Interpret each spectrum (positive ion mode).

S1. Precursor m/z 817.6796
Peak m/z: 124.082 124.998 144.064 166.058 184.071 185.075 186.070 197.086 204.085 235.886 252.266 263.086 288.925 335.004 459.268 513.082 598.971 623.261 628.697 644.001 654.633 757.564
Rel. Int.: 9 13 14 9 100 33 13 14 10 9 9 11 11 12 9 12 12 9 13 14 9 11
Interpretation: Tentative composition C46H94N2O7P+. Retention time: 7.0 min.

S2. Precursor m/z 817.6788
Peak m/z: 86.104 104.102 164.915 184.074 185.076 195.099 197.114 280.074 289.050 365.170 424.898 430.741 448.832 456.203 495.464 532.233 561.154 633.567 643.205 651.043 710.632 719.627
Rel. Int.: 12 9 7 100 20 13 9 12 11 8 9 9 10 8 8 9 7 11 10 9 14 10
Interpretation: A weak lead: PC O-38:2, C46H90NO7P, [M+NH4]+. Retention time: 7.3 min.

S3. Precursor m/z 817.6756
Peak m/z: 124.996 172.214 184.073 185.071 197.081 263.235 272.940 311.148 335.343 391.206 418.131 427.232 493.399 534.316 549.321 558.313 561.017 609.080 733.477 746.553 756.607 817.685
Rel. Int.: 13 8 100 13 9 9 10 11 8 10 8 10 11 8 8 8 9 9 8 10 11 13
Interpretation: A weak lead: PC O-38:2, C46H90NO7P, [M+NH4]+. A better scan would help confirm this. Estimated probability 0.69. Retention time: 7.4 min.

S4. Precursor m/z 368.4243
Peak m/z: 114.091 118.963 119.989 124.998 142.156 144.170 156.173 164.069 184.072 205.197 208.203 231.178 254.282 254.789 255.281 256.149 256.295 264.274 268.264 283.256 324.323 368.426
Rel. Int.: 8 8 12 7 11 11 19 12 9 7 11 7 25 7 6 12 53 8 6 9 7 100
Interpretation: Ion C25H54N+, likely [M]+ of C25H54N; structure open. Some main peaks are unassigned, so the spectrum may be mixed. Retention time: 8.3 min.

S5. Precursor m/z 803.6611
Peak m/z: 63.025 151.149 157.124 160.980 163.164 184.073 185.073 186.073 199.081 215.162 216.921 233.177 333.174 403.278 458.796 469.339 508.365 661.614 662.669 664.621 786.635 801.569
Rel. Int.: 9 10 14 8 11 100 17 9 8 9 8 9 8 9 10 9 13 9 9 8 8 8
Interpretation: Assigned ions: 184.073 C5H15NO4P+, 151.149 C11H19+. Tentative composition C45H92N2O7P+. Retention time: 8.3 min.

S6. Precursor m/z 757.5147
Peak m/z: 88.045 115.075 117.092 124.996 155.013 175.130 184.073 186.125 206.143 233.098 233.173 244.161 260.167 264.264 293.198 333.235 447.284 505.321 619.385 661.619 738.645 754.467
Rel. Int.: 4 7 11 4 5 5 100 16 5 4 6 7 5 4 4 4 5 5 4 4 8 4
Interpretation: Main product ions: 505.321 C21H50N2O9P+, 184.073 C5H15NO4P+, 117.092 C6H13O2+, 115.075 C6H11O2+. Tentative composition C40H74N2O9P+. Estimated probability 0.57. Retention time: 9.7 min.
Ranked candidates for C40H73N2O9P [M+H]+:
0.18 SM(d17:2(4E,8Z)/5-iso PGF2VI), CCCCCCCCC=CCCC=CC(O)C(COP(=O)([O-])OCC[N+](C)(C)C)NC(=O)CC=CCC1C(O)CC(O)C1C=CC(O)CCCCC
0.82 other

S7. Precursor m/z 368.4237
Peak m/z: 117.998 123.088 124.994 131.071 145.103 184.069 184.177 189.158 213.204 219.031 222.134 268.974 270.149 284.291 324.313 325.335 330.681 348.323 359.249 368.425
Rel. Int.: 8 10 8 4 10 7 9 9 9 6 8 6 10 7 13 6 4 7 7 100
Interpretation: Tentative composition C25H54N+. A better scan would help confirm this. Retention time: 9.7 min.

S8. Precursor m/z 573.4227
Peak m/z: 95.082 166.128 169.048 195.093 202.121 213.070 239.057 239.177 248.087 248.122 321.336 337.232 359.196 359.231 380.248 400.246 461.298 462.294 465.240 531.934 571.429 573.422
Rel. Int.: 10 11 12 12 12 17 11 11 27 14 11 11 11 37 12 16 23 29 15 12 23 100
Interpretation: Tentative composition C32H58N2NaO5+. This ion alone may not settle the call. Retention time: 9.9 min.

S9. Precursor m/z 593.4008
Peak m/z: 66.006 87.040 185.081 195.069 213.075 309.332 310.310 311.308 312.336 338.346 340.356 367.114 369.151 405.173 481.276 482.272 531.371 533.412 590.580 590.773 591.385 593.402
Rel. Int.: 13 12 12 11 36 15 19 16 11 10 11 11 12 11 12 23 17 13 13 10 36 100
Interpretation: Ion formula C32H58NaO8+; adduct and structure open. A better scan would help confirm this. Retention time: 10.1 min.

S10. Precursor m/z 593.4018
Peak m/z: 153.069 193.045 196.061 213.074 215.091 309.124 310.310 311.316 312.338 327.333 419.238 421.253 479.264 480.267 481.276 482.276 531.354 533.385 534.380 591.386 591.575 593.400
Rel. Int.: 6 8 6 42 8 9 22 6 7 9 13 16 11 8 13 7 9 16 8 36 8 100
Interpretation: Ion formula C32H58NaO8+; adduct and structure open. A better scan would help confirm this. Retention time: 10.1 min.

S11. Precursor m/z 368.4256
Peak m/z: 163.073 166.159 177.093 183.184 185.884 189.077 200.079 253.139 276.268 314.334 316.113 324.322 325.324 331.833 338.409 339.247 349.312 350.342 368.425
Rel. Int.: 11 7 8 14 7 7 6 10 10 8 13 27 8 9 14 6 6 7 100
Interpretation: Tentative composition C25H54N+. A better scan would help confirm this. Retention time: 10.7 min.

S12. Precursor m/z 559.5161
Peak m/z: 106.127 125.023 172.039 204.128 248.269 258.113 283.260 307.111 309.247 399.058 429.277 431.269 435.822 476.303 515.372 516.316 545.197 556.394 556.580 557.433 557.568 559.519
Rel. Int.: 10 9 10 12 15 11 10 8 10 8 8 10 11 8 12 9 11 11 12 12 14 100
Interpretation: Tentative composition C34H68N2NaO2+. This ion alone may not settle the call. Retention time: 11.0 min.

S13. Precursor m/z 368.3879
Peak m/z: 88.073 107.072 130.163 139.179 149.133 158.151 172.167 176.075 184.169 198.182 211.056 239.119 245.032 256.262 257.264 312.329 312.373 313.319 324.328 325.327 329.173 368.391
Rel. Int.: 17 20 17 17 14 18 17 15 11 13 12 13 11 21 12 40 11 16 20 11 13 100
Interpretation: Fragments: 324.328 C21H42NO+, 312.329 C20H42NO+, 256.262 C16H34NO+, 149.133 C11H17+. Tentative composition C24H50NO+. Retention time: 11.1 min.

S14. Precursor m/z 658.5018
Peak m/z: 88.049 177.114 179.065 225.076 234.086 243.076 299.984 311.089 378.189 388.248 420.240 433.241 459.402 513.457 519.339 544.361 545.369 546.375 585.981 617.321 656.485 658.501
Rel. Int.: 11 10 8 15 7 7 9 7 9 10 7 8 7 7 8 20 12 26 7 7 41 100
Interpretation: Tentative composition C38H69NNaO6+. This ion alone may not settle the call. Retention time: 11.4 min.

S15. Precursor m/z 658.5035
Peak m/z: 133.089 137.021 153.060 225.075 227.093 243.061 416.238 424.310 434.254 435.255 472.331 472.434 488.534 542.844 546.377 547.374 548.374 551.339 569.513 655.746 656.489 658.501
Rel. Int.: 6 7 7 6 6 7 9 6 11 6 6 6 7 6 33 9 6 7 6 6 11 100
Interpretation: Tentative composition C38H69NNaO6+. This ion alone may not settle the call. Retention time: 11.4 min.

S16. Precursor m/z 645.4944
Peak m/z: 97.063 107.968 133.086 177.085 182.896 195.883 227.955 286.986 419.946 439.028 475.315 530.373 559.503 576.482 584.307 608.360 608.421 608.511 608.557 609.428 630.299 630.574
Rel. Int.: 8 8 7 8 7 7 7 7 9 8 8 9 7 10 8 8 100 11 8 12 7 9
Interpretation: Tentative composition C35H70N2O6P+. A better scan would help confirm this. Some main peaks are unassigned, so the spectrum may be mixed. Retention time: 11.8 min.

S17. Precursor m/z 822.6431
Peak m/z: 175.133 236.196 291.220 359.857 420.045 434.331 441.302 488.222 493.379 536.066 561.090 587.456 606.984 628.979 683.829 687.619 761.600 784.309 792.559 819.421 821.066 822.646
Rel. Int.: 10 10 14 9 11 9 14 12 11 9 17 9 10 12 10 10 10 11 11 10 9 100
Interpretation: Tentative composition C46H89NNaO9+. This ion alone may not settle the call. Retention time: 11.9 min.

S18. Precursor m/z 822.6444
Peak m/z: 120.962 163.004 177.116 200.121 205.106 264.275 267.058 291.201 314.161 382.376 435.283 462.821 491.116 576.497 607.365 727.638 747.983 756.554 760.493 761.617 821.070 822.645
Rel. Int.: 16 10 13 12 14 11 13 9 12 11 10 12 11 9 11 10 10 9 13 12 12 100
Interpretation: Tentative composition C46H89NNaO9+. This ion alone may not settle the call. Retention time: 11.9 min.

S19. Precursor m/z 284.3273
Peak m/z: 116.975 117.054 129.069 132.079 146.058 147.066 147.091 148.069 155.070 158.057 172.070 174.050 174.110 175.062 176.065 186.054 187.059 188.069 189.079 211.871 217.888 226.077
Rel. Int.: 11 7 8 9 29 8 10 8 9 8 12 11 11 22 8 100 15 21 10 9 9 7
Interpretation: No confident formula. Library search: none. Retention time: 12.2 min.

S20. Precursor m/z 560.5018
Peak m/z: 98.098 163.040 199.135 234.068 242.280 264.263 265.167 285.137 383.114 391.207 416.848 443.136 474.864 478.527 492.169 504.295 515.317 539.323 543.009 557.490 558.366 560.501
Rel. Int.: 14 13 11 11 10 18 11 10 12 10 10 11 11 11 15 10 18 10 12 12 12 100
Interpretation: Ion formula C34H67NNaO3+; adduct and structure open. This ion alone may not settle the call. Retention time: 12.5 min.

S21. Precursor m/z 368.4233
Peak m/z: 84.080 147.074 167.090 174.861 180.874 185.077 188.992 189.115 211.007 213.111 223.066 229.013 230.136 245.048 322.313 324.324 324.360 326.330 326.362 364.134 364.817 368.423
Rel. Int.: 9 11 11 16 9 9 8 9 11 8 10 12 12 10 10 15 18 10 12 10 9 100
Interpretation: Tentative composition C25H54N+. A better scan would help confirm this. Retention time: 13.2 min.

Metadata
Study organism: Homo sapiens
Instrument: maXis
Study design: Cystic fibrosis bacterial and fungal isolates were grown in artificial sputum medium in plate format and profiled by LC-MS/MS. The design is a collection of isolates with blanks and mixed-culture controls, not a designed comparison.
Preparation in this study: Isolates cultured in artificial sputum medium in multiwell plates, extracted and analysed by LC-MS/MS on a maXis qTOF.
Medium: artificial sputum medium
Material: culture
Dataset: CF Strains ASM Media
